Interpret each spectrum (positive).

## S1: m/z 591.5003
87.0424;13% / 117.0562;9% = C5H9O3+ / 143.1094;18% / 169.8584;10% / 171.1388;100% = C10H19O2+ / 175.1355;20% / 199.0475;10% / 199.1661;33%
200.1732;10% / 204.1577;10% / 224.1865;9% / 227.2018;51% = C14H27O2+ / 233.1754;12% = C12H25O4+ / 255.2323;65% = C16H31O2+ / 256.2307;11% / 279.2320;9% = C18H31O2+
283.2620;16% = C18H35O2+ / 310.3118;32% / 555.4814;10% = C37H63O3+ (2 H2O lost) / 573.4945;28% = C37H65O4+ (H2O lost) / 574.4988;14% / 575.4552;10%
Annotation?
Best ion formula, uncertain: C37H67O5+. Confidence 0.81. tR 8.8 min.
Possible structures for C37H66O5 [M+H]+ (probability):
- annojahnin, CCCCCCCCCCCCC=CCCC(O)C(O)CCCCCCC(=O)CCCCCCCC1=CC(C)OC1=O (15%)
- something else (85%)

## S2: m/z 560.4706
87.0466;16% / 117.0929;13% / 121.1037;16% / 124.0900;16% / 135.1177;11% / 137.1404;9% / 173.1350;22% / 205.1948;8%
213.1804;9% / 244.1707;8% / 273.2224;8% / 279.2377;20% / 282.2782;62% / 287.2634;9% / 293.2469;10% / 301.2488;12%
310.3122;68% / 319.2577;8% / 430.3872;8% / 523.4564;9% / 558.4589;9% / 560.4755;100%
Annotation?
Low-mass fragments fit 135.1177 C10H15+, 117.0929 C6H13O2+. tR 9.0 min.

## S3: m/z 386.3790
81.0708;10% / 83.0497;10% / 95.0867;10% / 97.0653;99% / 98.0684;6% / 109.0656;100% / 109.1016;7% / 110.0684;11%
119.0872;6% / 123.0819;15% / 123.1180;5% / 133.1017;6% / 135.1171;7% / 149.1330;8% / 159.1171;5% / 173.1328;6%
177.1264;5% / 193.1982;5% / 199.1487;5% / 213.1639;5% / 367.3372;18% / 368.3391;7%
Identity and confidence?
Low-mass fragments fit 133.1017 C10H13+, 123.1180 C9H15+, 109.1016 C8H13+, 95.0867 C7H11+, 81.0708 C6H9+. tR 9.5 min.

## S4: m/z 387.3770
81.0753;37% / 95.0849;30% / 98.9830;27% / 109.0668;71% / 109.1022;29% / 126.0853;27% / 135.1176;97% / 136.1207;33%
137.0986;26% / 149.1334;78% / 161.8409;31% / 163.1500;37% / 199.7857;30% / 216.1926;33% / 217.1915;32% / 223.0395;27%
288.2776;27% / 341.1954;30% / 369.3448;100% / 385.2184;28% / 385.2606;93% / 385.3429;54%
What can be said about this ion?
Low-mass fragments fit 163.1500 C12H19+, 149.1334 C11H17+, 135.1176 C10H15+, 109.1022 C8H13+. tR 9.6 min.

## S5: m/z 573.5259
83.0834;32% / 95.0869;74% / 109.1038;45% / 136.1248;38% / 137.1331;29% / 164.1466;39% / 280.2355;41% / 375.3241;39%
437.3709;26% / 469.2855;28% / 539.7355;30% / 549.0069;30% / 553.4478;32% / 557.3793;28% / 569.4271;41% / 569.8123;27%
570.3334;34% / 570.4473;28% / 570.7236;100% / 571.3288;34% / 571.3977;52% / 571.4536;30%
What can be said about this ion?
Low-mass fragments fit 137.1331 C10H17+, 95.0869 C7H11+. tR 10.3 min.

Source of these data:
Species: Homo sapiens
MS platform: maXis
Study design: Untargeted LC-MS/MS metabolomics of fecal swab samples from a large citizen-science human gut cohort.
Sample metadata: extract: 90% ethanol, resuspended in 50% methanol; material: feces; clinical group: healthy
Project: AmericanGut3K dataset
MassIVE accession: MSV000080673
